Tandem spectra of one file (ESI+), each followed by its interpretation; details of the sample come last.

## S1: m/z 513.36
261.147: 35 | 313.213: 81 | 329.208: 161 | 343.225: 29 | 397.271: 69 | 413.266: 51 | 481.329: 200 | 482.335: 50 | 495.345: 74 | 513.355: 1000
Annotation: Unknown. RT 374 s.

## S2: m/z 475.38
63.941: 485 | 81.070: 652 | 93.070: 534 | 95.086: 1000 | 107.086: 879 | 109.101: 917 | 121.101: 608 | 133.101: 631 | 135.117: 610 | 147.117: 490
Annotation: Fragments with one fitting formula: 109.101 C8H13+, 107.086 C8H11+, 95.086 C7H11+, 93.070 C7H9+, 81.070 C6H9+. RT 365 s.

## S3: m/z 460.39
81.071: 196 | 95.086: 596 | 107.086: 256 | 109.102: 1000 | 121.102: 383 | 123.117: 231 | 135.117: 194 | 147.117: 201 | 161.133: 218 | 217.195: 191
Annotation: Fragments with one fitting formula: 161.133 C12H17+, 123.117 C9H15+, 109.102 C8H13+, 107.086 C8H11+, 95.086 C7H11+, 81.071 C6H9+. RT 370 s.

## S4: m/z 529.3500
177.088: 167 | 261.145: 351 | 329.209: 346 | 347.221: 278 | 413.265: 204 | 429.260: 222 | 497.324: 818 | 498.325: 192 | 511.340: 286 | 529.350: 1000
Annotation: Not annotated. RT 374 s.

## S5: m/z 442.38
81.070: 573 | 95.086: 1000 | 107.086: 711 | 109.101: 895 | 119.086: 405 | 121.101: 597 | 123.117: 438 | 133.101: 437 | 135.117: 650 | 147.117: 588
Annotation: Fragments with one fitting formula: 123.117 C9H15+, 119.086 C9H11+, 109.101 C8H13+, 107.086 C8H11+, 95.086 C7H11+, 81.070 C6H9+. RT 367 s.

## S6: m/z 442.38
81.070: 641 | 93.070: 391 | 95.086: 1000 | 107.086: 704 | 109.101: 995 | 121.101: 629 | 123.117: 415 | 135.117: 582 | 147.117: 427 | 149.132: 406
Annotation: Fragments with one fitting formula: 149.132 C11H17+, 123.117 C9H15+, 109.101 C8H13+, 107.086 C8H11+, 95.086 C7H11+, 93.070 C7H9+, 81.070 C6H9+. RT 373 s.

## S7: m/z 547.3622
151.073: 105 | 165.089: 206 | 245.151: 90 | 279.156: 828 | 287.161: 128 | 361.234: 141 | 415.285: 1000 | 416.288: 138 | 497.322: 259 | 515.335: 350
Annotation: No annotation. RT 365 s.

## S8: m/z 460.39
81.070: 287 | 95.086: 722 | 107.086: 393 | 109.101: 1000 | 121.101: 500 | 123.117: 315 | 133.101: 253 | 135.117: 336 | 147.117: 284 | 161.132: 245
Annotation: Fragments with one fitting formula: 161.132 C12H17+, 123.117 C9H15+, 109.101 C8H13+, 107.086 C8H11+, 95.086 C7H11+, 81.070 C6H9+. RT 377 s.

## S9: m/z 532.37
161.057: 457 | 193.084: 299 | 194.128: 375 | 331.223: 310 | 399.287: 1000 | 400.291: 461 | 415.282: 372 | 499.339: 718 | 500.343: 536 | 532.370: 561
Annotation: Unknown. RT 378 s.

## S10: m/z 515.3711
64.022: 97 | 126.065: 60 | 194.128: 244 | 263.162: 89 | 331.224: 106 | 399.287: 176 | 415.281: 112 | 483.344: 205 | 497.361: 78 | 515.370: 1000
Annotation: Not annotated. RT 372 s.

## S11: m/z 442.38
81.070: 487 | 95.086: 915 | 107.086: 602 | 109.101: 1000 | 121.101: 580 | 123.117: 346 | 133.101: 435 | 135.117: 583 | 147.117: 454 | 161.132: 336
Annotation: Fragments with one fitting formula: 161.132 C12H17+, 123.117 C9H15+, 109.101 C8H13+, 107.086 C8H11+, 95.086 C7H11+, 81.070 C6H9+. RT 377 s.

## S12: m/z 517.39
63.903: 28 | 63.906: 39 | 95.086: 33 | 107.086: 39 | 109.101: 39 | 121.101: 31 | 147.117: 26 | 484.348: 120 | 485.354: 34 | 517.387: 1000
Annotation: Fragments with one fitting formula: 109.101 C8H13+, 107.086 C8H11+, 95.086 C7H11+. RT 364 s.

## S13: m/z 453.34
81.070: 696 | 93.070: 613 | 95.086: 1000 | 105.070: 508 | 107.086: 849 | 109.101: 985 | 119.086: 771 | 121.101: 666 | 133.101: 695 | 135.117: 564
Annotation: Fragments with one fitting formula: 119.086 C9H11+, 109.101 C8H13+, 107.086 C8H11+, 105.070 C8H9+, 95.086 C7H11+, 93.070 C7H9+, 81.070 C6H9+. RT 373 s.

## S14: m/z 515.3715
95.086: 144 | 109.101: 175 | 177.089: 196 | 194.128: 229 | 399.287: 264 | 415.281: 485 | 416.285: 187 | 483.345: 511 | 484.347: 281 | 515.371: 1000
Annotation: Fragments with one fitting formula: 109.101 C8H13+, 95.086 C7H11+. RT 367 s.

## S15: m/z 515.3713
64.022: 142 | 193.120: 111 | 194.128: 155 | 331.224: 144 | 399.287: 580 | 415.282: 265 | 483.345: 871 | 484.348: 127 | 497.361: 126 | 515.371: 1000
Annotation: No confident match or formula. RT 375 s.

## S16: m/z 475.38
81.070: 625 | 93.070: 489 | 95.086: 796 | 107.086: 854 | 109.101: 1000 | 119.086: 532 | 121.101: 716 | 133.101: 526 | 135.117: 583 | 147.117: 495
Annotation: Fragments with one fitting formula: 119.086 C9H11+, 109.101 C8H13+, 107.086 C8H11+, 95.086 C7H11+, 93.070 C7H9+, 81.070 C6H9+. RT 374 s.

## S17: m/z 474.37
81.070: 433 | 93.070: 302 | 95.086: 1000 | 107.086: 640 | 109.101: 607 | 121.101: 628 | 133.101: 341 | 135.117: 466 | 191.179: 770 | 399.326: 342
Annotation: Fragments with one fitting formula: 109.101 C8H13+, 107.086 C8H11+, 95.086 C7H11+, 93.070 C7H9+, 81.070 C6H9+. RT 364 s.

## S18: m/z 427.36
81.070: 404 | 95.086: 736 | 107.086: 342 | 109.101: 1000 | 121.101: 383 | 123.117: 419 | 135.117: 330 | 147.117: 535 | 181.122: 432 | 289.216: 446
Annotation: Fragments with one fitting formula: 123.117 C9H15+, 109.101 C8H13+, 107.086 C8H11+, 95.086 C7H11+, 81.070 C6H9+. RT 370 s.

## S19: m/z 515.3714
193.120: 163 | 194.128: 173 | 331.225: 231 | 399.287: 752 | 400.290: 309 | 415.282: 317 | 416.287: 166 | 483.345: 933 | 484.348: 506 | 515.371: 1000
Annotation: Not annotated. RT 375 s.

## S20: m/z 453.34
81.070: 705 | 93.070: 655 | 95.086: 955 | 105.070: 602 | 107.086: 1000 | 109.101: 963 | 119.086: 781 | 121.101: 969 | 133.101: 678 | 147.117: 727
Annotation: Fragments with one fitting formula: 119.086 C9H11+, 109.101 C8H13+, 107.086 C8H11+, 105.070 C8H9+, 95.086 C7H11+, 93.070 C7H9+, 81.070 C6H9+. RT 367 s.

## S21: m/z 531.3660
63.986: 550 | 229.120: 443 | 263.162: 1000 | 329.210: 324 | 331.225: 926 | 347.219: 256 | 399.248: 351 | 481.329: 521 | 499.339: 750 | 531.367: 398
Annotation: Unassigned. RT 369 s.

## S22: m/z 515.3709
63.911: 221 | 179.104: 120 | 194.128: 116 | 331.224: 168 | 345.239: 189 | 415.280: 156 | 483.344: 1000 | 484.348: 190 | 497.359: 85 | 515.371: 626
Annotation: No confident match or formula. RT 365 s.

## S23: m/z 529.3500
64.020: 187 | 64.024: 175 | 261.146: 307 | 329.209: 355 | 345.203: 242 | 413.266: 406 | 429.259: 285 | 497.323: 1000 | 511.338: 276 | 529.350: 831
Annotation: Unassigned. RT 366 s.

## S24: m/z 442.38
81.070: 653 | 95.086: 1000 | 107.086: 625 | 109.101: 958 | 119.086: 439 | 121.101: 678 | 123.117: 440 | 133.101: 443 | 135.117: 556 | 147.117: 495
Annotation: Fragments with one fitting formula: 123.117 C9H15+, 119.086 C9H11+, 109.101 C8H13+, 107.086 C8H11+, 95.086 C7H11+, 81.070 C6H9+. RT 362 s.

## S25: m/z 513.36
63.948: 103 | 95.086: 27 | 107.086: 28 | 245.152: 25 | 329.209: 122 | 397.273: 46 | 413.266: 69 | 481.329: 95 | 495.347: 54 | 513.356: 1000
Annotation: Fragments with one fitting formula: 107.086 C8H11+, 95.086 C7H11+. RT 371 s.

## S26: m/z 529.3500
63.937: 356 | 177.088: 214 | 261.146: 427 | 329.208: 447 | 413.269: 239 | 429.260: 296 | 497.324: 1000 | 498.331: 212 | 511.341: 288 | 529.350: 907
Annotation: No annotation. RT 377 s.

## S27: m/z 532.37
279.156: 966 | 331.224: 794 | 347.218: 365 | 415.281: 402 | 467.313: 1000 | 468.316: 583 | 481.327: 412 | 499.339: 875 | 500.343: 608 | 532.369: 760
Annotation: Unknown. RT 365 s.

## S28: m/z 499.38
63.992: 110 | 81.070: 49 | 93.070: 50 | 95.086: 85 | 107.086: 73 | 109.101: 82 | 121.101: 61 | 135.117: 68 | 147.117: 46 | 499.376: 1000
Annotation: Fragments with one fitting formula: 109.101 C8H13+, 107.086 C8H11+, 95.086 C7H11+, 93.070 C7H9+, 81.070 C6H9+. RT 376 s.

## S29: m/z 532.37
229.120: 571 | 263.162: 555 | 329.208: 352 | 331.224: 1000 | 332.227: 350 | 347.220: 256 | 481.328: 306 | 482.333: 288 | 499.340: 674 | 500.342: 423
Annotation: Unassigned. RT 368 s.

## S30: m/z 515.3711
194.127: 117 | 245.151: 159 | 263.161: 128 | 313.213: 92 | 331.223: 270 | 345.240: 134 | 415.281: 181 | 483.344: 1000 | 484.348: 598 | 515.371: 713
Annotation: No annotation. RT 364 s.

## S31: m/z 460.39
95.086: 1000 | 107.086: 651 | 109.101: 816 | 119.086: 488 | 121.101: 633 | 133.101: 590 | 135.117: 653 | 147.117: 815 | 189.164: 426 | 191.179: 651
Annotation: Fragments with one fitting formula: 119.086 C9H11+, 109.101 C8H13+, 107.086 C8H11+, 95.086 C7H11+. RT 367 s.

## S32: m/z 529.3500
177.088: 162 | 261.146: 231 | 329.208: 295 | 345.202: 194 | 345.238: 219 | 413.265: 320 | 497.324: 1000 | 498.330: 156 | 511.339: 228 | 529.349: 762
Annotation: Unknown. RT 363 s.

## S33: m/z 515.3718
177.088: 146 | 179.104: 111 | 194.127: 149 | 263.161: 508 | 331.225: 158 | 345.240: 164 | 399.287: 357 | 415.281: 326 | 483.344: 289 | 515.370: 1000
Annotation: No annotation. RT 368 s.

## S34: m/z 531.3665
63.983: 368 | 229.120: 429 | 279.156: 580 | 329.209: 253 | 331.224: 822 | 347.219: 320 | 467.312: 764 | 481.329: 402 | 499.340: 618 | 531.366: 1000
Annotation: No confident match or formula. RT 365 s.

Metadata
Source: Euphorbiaceae
Mass spectrometer: Q-Exactive Plus
Preparation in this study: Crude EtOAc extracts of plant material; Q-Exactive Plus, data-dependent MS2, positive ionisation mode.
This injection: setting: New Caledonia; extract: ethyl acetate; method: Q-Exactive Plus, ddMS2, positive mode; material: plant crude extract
Data set: New Caledonian Euphorbiaceae part1
Keywords: euphorbiaceae, new-caledonia
Repository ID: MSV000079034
